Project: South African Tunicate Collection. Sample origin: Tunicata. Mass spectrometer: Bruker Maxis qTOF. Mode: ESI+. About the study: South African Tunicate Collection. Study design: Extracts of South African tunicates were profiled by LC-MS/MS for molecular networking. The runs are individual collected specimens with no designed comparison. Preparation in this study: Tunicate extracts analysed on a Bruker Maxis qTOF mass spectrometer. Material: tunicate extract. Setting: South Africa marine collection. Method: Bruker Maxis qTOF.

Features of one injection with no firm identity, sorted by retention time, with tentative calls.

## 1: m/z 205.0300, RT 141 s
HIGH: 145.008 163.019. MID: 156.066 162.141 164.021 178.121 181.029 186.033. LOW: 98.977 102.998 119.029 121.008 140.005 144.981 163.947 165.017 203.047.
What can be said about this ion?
Losses from the precursor: C2H2O to 163.019, C2H4O2 to 145.008. No confident formula. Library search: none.

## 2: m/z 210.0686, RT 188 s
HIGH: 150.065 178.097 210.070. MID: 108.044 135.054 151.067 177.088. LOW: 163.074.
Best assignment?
Tentative formulas, best first: C9H12N3OS+ (48% of fragment height). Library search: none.

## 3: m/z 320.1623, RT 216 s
HIGH: 136.062 [C5H6N5+ (C12H12N2 lost)] 156.082 [C11H10N+ (C6H8N6 lost)] 168.082 [C12H10N+ (C5H8N6 lost)] 185.109 [C12H13N2+ (C5H5N5 lost)]. MID: 144.082 [C10H10N+ (C7H8N6 lost)] 157.085 320.164 [precursor]. LOW: 129.068 137.063 141.072 160.060 169.087 174.075 186.112 189.084 291.140 302.095 303.136 [C17H15N6+ (NH3 lost)].
Which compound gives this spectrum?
Tentative composition C17H18N7+.

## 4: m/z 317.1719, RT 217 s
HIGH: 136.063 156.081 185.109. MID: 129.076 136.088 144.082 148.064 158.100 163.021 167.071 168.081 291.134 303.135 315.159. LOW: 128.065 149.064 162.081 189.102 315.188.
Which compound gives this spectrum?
Low-mass fragments fit 156.081 C11H10N+, 144.082 C10H10N+. No confident formula. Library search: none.

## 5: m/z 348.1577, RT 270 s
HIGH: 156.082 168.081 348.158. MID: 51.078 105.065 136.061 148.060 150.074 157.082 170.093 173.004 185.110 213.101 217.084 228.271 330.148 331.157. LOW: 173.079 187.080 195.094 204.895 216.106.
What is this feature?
Losses from the precursor: H2O to 330.148. Low-mass fragments fit 156.082 C11H10N+, 105.065 C3H9N2O2+. Tentative formulas, best first: C14H26N3O5S+ (79% of fragment height). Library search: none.

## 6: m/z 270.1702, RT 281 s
HIGH: 210.149 [C12H20NO2+ (C2H4O2 lost)] 270.173 [precursor]. MID: 211.153 224.166 [C13H22NO2+ (CH2O2 lost)]. LOW: 91.054 [C7H7+ (C7H17NO4 lost)] 100.076 [C5H10NO+ (C9H14O3 lost)] 109.099 128.072 [C6H10NO2+ (C8H14O2 lost)] 133.108 135.118 [C10H15+ (C4H9NO4 lost)] 142.959 148.995 164.143 [C11H18N+ (C3H6O4 lost)] 178.922 216.057 255.127 255.178.
What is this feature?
Likely formula C14H23NO4 ([M+H]+, ion C14H24NO4+).

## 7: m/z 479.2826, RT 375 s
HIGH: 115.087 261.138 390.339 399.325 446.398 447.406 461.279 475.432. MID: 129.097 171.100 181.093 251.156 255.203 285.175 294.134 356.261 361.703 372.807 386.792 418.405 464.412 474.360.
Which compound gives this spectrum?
Losses from the precursor: SO3 to 399.325. Low-mass fragments fit 115.087 C5H11N2O+. No confident formula. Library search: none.

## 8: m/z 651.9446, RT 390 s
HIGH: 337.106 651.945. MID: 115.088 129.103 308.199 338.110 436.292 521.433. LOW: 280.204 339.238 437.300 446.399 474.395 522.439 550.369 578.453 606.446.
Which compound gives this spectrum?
Low-mass fragments fit 129.103 C6H13N2O+, 115.088 C5H11N2O+. No confident formula. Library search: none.

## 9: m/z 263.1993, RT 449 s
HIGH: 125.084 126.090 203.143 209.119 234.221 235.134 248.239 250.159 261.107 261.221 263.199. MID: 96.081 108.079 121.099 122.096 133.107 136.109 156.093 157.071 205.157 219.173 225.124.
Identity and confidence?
No confident formula. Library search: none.

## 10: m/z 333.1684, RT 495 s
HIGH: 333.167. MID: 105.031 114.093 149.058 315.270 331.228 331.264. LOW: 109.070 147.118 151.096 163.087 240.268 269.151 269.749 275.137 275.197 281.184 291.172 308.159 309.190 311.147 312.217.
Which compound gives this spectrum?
Losses from the precursor: CH2O2 + H2O to 269.151. Low-mass fragments fit 147.118 C11H15+, 114.093 C6H12NO+. No confident formula. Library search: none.

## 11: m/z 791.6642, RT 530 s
HIGH: 168.079 [C5H15NO3P+] 184.074 [C5H15NO4P+]. MID: 125.002 355.283 [C21H39O4+] 791.668 [precursor]. LOW: 76.046 185.078 384.250 [C17H39NO6P+] 467.249 611.521 788.455 789.643.
Best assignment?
Tentatively the lipid PC O-36:1 (C44H88NO7P, [M+NH4]+).

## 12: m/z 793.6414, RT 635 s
HIGH: 184.075. MID: 168.079 [C5H15NO3P+] 185.075 486.354 [C23H53NO7P+] 791.658 793.646 [precursor]. LOW: 790.629 791.551.
Identity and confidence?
Tentative composition C43H90N2O8P+.

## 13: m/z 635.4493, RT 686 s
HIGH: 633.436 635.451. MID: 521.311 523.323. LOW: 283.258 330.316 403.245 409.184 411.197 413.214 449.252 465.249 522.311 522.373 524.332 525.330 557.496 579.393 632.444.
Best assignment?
Tentative formulas, best first: C35H64NaO8+ (73% of fragment height). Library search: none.

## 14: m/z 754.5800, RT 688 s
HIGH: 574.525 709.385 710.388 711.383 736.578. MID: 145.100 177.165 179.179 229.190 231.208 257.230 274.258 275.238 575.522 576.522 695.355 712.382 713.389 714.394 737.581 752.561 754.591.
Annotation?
Tentative composition C43H80NO9+. Some main peaks are unassigned, so the spectrum may be mixed.

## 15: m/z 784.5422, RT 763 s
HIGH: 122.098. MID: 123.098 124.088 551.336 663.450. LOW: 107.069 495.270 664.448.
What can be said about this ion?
Low-mass fragments fit 122.098 C8H12N+, 107.069 C4H11O3+. No confident formula. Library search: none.

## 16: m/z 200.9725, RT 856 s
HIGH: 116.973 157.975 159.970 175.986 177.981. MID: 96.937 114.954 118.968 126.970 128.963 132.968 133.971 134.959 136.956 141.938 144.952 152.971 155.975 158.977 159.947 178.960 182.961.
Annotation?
Likely inorganic or metal-containing ion.

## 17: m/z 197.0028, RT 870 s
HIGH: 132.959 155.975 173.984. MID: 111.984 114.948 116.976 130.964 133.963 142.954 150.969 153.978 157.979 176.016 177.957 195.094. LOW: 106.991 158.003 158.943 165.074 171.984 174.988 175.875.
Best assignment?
Likely inorganic or metal-containing ion.
